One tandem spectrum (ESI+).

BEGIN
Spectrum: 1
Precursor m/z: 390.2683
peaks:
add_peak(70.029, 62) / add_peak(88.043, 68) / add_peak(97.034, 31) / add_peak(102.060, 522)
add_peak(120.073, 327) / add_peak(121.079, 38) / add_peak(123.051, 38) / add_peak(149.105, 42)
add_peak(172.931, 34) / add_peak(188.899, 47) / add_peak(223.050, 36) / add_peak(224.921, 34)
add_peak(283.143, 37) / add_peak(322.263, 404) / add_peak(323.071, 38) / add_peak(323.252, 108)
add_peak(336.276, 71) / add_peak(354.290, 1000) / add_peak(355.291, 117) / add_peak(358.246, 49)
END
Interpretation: Neutral losses: HCl to 354.290. Retention 5.2 min.

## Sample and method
Source given for the study: Rivulariaceae
MS platform: maXis
Run details: method: C18 reversed phase LC-MS/MS, maXis Q-TOF, ESI
Data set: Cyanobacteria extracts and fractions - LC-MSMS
